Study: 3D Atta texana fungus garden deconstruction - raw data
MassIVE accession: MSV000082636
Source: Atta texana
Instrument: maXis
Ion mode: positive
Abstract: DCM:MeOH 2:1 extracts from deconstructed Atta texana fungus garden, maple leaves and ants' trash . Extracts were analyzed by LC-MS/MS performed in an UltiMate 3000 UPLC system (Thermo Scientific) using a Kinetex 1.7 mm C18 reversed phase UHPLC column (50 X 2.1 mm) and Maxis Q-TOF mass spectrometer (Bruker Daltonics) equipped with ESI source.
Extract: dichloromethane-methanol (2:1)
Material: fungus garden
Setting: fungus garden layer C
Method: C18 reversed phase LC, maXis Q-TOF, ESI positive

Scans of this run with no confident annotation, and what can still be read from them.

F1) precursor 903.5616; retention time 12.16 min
**over 25%** 538.256; 565.244 [C33H33N4O5+]; 625.264 [C35H37N4O7+]; 626.268; 903.562 [C55H75N4O7+ (precursor)]
**5 to 25%** 503.245; 521.252; 537.249 [C32H33N4O4+]; 539.260; 566.248; 581.275 [C34H37N4O5+]; 607.254 [C35H35N4O6+]; 608.259; 624.258; 627.268; 885.551 [C55H73N4O6+]; 886.557 [C55H74N4O6+•]
**up to 5%** 606.246 [C37H36NO7+]
Best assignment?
Tentatively C=Cc1c(C)c2cc3nc(c4c5nc(cc6[nH]c(cc1[nH]2)c(C)c6CC)C(C)=C5C(=O)OC4(O)C(=O)OC)C(CCC(=O)OCC=C(C)CCCC(C)CCCC(C)CCCC(C)C)C3C or a related isomer (C55H74N4O7, [M+H]+). A better scan would help confirm this.
Candidates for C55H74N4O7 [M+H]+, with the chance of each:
- C=Cc1c(C)c2cc3nc(c4c5nc(cc6[nH]c(cc1[nH]2)c(C)c6CC)C(C)=C5C(=O)OC4(O)C(=O)OC)C(CCC(=O)OCC=C(C)CCCC(C)CCCC(C)CCCC(C)C)C3C: 0.57
- other: 0.43

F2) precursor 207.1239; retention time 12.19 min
**over 25%** 124.087 [C6H10N3+]; 148.086 [C8H10N3+]; 165.112
**5 to 25%** 109.034; 121.075 [C7H9N2+]; 125.077; 139.064; 147.071; 149.067; 149.091; 150.064; 150.102 [C8H12N3+]; 162.073; 163.100; 163.125; 166.096; 189.101; 190.118
Which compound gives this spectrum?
Ion C10H15N4O+, likely [M+H]+ of C10H14N4O; structure open. A better scan would help confirm this.

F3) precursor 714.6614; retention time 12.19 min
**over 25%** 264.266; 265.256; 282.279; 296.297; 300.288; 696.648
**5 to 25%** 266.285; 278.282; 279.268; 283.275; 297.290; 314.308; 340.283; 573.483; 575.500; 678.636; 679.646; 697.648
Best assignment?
Ion formula C43H88NO6+; adduct and structure open. A better scan would help confirm this.

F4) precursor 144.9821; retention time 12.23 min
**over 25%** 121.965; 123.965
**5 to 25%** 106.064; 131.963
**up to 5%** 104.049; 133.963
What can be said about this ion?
Reads as inorganic or metal-containing ion.

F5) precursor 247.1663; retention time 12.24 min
**over 25%** 124.087 [C6H10N3+]; 148.086 [C8H10N3+]
**5 to 25%** 107.061 [C6H7N2+]; 125.089; 165.114 [C8H13N4+]; 189.113 [C10H13N4+]
**up to 5%** 149.090
What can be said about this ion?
Tentative composition C12H19N6+.

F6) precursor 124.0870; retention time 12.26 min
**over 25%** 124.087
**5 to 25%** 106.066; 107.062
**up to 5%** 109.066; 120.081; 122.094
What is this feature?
Ion C6H10N3+, likely [M+H]+ of C6H9N3; structure open.

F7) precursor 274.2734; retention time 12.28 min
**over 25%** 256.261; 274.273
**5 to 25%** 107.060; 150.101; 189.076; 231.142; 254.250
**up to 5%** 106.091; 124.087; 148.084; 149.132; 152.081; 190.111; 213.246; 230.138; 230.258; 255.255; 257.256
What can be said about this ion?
Ion formula C16H36NO2+; adduct and structure open. A better scan would help confirm this.

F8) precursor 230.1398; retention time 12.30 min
**over 25%** 124.087 [C6H10N3+]; 148.086 [C8H10N3+]; 230.140 [C12H16N5+ (precursor)]
**5 to 25%** 107.061 [C6H7N2+]; 149.081; 172.085; 189.115
**up to 5%** 101.966; 132.059; 135.057; 147.088; 150.082; 173.081; 190.104
What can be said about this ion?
Ion formula C12H16N5+; adduct and structure open. Class: Diazines. A better scan would help confirm this.

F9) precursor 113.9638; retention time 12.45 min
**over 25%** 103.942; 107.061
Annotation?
Reads as inorganic or metal-containing ion. A better scan would help confirm this.

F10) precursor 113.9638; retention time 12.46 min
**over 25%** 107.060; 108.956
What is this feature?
Reads as inorganic or metal-containing ion. A better scan would help confirm this.

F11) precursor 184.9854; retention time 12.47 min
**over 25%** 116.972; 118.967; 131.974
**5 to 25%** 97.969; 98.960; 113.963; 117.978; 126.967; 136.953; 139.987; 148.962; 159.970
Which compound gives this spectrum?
Reads as inorganic or metal-containing ion.

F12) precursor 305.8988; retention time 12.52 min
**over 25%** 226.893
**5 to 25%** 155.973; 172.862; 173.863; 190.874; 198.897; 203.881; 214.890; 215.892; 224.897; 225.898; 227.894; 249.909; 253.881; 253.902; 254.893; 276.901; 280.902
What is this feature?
Reads as inorganic or metal-containing ion.

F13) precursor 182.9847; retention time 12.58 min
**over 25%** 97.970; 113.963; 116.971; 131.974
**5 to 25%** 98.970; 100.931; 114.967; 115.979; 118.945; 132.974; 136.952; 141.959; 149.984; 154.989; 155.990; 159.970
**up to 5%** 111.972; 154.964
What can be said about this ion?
Reads as inorganic or metal-containing ion.

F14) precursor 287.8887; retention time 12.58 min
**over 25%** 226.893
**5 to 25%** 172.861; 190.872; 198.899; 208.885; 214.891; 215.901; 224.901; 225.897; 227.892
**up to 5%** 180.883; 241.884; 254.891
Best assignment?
Reads as inorganic or metal-containing ion.

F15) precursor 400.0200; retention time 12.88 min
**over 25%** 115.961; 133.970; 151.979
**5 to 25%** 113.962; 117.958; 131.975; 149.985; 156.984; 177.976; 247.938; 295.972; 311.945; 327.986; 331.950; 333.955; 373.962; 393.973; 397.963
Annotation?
Reads as inorganic or metal-containing ion.

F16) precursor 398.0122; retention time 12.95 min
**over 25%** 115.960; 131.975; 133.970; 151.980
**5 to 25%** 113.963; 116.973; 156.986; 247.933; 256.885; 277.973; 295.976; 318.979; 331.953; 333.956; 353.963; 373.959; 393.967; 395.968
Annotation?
Reads as inorganic or metal-containing ion.

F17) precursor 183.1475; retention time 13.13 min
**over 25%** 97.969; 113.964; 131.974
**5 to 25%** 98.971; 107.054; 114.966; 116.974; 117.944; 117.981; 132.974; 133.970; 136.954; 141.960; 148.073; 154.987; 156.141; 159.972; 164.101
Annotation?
Reads as inorganic or metal-containing ion.
